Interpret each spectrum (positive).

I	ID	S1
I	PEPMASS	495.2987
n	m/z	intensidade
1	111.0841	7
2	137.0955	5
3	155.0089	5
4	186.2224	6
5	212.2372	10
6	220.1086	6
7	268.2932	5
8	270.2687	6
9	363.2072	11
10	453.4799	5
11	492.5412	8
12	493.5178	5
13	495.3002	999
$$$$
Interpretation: The ion is C29H45NaO3P+. This ion alone may not settle the call. Retention time: 506 s.

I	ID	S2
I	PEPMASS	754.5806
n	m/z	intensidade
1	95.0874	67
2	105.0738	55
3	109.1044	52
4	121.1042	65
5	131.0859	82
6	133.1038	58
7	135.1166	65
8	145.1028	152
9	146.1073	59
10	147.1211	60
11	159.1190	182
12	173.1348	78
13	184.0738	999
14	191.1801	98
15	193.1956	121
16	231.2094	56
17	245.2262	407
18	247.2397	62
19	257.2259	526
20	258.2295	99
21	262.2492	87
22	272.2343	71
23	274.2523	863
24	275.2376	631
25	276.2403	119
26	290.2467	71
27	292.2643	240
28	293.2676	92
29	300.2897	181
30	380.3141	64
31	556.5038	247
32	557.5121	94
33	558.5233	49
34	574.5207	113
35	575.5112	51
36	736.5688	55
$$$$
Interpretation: Losses from the precursor: C6H12O6 to 574.5207. Fragments with one fitting formula: 145.1028 C11H13+, 131.0859 C10H11+. Formula: undetermined. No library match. Retention time: 508 s.

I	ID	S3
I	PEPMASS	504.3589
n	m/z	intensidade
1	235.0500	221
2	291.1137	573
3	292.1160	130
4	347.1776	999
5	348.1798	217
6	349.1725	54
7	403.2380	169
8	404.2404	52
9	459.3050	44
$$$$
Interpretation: Tentative composition C30H51NO3P+. This scan alone may not settle the call. Retention time: 510 s.

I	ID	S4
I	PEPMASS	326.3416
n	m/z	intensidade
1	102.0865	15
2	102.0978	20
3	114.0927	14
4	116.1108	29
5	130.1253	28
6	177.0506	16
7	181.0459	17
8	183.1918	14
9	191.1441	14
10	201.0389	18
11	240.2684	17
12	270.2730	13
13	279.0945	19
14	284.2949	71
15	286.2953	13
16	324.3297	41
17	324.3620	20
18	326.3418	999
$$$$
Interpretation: Tentative composition C21H44NO+. Retention time: 513 s.

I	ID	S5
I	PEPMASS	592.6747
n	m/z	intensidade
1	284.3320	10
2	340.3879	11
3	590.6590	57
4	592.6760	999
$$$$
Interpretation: The ion is C41H86N+. Retention time: 514 s.

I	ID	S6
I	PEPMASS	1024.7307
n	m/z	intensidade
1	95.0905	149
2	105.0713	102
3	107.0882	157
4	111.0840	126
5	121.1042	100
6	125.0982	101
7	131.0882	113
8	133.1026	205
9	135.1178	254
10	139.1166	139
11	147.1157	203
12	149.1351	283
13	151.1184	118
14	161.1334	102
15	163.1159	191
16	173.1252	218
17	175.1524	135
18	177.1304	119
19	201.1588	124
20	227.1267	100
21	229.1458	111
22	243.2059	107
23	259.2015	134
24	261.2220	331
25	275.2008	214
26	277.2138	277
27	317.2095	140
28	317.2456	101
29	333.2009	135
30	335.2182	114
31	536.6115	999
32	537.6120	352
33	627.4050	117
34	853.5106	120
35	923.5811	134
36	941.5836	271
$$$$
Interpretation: Fragments with one fitting formula: 161.1334 C12H17+, 135.1178 C10H15+, 133.1026 C10H13+, 105.0713 C8H9+. Formula: undetermined. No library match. Retention time: 516 s.

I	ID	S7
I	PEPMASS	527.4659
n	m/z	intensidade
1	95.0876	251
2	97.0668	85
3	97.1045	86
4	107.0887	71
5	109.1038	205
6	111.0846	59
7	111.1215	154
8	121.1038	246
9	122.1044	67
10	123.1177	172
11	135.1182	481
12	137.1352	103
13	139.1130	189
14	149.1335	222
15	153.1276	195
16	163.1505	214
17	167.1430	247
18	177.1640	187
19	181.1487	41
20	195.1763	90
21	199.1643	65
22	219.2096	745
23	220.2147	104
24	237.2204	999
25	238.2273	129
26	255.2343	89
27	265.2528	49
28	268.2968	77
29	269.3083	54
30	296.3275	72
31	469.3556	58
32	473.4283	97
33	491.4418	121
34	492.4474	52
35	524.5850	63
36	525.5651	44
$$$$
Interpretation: Tentative composition C32H63O5+. This ion alone may not settle the call. Retention time: 522 s.

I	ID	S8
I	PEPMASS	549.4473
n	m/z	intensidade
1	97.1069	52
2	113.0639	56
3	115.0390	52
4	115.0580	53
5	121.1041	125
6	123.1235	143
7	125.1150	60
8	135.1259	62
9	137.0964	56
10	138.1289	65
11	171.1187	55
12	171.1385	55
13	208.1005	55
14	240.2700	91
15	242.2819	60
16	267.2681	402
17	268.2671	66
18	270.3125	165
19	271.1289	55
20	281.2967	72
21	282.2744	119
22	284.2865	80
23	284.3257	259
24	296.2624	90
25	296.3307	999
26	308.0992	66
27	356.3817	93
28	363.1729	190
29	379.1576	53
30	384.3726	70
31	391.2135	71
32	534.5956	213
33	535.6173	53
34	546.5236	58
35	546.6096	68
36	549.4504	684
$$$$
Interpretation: The ion is C32H62NaO5+. This ion alone may not settle the call. Some main peaks are unassigned, so the spectrum may be mixed. Retention time: 522 s.

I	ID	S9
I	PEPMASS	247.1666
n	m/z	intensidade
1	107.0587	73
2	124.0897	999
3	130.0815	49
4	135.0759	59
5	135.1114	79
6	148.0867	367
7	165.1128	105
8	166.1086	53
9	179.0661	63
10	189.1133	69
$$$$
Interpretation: Tentative composition C12H19N6+. This spectrum alone may not be enough to confirm it. Some main peaks are unassigned, so the spectrum may be mixed. Retention time: 525 s.

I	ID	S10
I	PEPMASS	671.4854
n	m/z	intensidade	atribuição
1	207.0995	118	C10H16NaO3+
2	263.1260	118	C13H20NaO4+
3	335.1459	47
4	337.2679	51
5	543.3663	999	C31H52NaO6+
6	544.3701	305
7	545.3722	52
$$$$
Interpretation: Tentative composition C39H68NaO7+. This ion alone may not settle the call. Retention time: 536 s.

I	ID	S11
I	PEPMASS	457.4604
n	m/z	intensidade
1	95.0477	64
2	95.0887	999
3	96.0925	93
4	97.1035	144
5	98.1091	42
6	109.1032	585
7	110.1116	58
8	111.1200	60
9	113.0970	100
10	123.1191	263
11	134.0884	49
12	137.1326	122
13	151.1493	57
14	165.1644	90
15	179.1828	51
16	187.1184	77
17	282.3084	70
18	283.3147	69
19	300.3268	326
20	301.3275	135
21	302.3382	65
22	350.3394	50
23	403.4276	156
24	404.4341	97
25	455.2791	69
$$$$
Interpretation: Tentative composition C29H61O3+. This ion alone may not settle the call. Some main peaks are unassigned, so the spectrum may be mixed. Retention time: 538 s.

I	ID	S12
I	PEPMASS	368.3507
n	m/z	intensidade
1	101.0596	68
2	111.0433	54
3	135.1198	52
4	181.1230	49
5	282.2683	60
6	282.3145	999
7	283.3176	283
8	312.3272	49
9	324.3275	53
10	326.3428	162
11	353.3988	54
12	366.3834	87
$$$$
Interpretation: Tentative composition C23H46NO2+. This scan alone may not settle the call. Retention time: 544 s.

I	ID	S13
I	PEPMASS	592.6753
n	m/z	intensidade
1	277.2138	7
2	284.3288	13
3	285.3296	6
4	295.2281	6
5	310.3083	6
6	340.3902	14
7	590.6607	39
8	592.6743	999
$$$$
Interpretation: The ion is C41H86N+. This scan alone may not settle the call. Retention time: 545 s.

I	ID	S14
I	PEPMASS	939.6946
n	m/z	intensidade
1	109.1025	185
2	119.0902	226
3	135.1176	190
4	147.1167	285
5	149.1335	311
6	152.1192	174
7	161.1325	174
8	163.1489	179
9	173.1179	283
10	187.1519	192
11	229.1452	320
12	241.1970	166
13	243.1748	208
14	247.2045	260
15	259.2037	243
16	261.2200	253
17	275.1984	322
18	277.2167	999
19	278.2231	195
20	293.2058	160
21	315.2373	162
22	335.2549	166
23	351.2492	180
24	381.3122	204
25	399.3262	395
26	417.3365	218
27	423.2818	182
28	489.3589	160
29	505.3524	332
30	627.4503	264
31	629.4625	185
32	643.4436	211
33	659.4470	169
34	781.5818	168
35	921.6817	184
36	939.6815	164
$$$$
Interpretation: Fragments with one fitting formula: 163.1489 C12H19+, 149.1335 C11H17+, 135.1176 C10H15+, 109.1025 C8H13+. Formula: undetermined. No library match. Retention time: 551 s.

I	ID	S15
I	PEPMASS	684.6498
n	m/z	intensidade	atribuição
1	252.2667	77
2	264.2685	394	C18H34N+
3	265.2550	173	C18H33O+
4	282.2792	999	C18H36NO+
5	283.2801	168
6	300.2900	433	C18H38NO2+
7	384.3854	45	C24H50NO2+
8	648.6270	116
9	666.6370	344
10	667.6446	123
$$$$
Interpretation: A weak lead: Cer 42:0;O4, C42H85NO5, [M+H]+. Retention time: 552 s.

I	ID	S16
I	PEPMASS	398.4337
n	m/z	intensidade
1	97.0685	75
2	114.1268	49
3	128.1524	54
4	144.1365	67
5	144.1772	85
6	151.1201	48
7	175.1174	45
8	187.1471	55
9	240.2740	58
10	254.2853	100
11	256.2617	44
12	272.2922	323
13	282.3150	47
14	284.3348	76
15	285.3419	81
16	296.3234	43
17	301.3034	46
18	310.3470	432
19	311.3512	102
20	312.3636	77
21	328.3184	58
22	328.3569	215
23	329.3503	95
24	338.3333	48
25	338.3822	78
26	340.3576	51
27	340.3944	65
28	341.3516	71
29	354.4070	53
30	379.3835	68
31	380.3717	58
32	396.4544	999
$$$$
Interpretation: Tentative composition C26H56NO+. Retention time: 571 s.

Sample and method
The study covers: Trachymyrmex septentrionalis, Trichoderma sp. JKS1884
Mass spectrometer: maXis
Study design: Fungus gardens of the fungus-growing ant Trachymyrmex septentrionalis were treated with Trichoderma sp. JKS1884 or PBS control or left untreated (dry), with or without ants. Fungus garden and ant extracts were sampled at day 0, 2 and 4 to follow metabolite changes during colonization.
Sample metadata: time: day 4; extract: dichloromethane:methanol 2:1; material: fungus garden; treatment: PBS control
Dataset: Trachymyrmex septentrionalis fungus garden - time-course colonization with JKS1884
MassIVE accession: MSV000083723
